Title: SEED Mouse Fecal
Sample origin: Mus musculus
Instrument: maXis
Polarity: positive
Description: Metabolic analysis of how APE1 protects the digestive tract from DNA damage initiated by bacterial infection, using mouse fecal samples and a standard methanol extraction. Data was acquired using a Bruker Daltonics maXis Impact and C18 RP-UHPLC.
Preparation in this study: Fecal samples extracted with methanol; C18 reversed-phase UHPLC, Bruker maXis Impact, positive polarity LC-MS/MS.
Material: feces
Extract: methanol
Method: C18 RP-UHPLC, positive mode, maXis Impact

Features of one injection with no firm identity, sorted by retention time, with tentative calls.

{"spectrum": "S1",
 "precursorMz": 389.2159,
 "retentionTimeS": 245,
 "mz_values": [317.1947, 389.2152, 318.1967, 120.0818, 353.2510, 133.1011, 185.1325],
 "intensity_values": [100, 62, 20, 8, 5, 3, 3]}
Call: Ion formula probably C17H34NaO8+.
Possible structures for C17H34O8 [M+Na]+ (probability): 0.37 CCCCOCCOCCOCCOCCOCCOCCC(=O)O; 0.63 none of these
Fragment ions: m/z 389.2152 precursor; m/z 317.1947 C14H30NaO6+ (C3H4O2 lost)

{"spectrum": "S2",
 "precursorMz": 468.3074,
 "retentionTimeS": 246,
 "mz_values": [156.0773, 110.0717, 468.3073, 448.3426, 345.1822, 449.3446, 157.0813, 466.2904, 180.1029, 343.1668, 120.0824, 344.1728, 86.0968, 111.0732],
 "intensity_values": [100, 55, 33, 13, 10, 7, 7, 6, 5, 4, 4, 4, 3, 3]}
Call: Ion formula probably C24H42N3O6+.
Fragment ions: m/z 468.3073 precursor; m/z 180.1029 C10H14NO2+; m/z 156.0773 C6H10N3O2+; m/z 110.0717 C5H8N3+

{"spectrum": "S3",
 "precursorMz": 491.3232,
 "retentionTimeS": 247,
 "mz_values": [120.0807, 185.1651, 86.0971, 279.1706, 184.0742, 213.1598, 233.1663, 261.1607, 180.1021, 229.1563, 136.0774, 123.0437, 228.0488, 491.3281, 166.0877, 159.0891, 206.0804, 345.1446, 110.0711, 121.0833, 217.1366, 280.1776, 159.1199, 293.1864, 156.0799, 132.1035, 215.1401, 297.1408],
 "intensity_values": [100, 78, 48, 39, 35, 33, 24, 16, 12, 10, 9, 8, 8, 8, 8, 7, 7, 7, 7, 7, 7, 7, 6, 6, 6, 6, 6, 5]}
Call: Fragments with one fitting formula: 136.0774 C8H10NO+, 132.1035 C6H14NO2+, 86.0971 C5H12N+. No confident formula. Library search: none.

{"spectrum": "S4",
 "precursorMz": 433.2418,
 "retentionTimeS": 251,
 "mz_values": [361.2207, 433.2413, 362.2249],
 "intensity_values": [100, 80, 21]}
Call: Likely formula C19H38O9 ([M+Na]+, ion C19H38NaO9+).
Possible structures for C19H38O9 [M+Na]+ (probability): 0.23 CCCCOCCOCCOCCOCCOCCOCCOCCC(=O)O; 0.77 none of these
Fragment ions: m/z 433.2413 precursor; m/z 361.2207 C16H34NaO7+ (C3H4O2 lost)

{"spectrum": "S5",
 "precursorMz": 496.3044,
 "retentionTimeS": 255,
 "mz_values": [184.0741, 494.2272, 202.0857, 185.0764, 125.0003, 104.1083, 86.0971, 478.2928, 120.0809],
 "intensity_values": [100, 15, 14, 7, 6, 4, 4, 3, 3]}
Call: Tentatively the lipid PC 15:0 (C23H46NO8P, [M+H]+).
Fragment ions: m/z 202.0857 C5H17NO5P+; m/z 184.0741 C5H15NO4P+; m/z 125.0003 C2H6O4P+; m/z 104.1083 C5H14NO+

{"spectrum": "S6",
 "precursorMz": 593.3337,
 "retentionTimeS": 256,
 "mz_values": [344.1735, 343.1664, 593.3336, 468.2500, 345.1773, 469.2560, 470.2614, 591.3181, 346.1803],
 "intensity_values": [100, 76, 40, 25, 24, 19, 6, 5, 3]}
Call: Likely formula C33H44N4O6 ([M+H]+, ion C33H45N4O6+). Class: Tetrapyrroles and derivatives.
Possible structures for C33H44N4O6 [M+H]+ (probability): 0.12 CCC1=C(C)C(=O)NC1CC1=NC(=Cc2[nH]c(CC3NC(=O)C(CC)C3C)c(C)c2CCC(=O)O)C(CCC(=O)O)=C1C (in silico); 0.04 CCC=C(C)C(Cc1[nH]c(C=C2N=C(CC3NC(=O)C(C)=C3CC)C(C)=C2CCC(=O)O)c(CCC(=O)O)c1C)NC=O; 0.84 none of these
Fragment ions: m/z 593.3336 precursor; m/z 469.2560 C26H35N3O5+•; m/z 468.2500 C26H34N3O5+; m/z 344.1735 C19H24N2O4+•; m/z 343.1664 C19H23N2O4+

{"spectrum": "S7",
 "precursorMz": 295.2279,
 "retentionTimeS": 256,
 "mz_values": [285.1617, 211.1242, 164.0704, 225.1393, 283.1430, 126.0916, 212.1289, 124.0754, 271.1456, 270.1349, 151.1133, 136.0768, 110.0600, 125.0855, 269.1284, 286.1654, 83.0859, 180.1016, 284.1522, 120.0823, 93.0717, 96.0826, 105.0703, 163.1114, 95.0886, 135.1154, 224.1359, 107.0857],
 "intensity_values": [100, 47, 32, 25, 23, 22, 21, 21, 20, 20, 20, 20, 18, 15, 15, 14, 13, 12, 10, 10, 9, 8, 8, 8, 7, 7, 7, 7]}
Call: Fragments with one fitting formula: 151.1133 C10H15O+, 107.0857 C8H11+, 105.0703 C8H9+, 83.0859 C6H11+. No confident formula. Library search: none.

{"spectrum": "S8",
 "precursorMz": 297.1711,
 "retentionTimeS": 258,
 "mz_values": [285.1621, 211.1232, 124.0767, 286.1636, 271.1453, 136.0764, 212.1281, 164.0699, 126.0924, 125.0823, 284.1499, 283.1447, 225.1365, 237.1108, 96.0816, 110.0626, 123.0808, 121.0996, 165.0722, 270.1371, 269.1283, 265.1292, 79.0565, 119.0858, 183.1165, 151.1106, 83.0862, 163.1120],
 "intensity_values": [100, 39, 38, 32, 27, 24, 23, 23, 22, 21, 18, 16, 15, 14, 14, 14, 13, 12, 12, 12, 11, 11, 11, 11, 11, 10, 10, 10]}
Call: Ion formula probably C16H25O5+. A better scan would help confirm this. Some main peaks are unassigned, so the spectrum may be mixed.
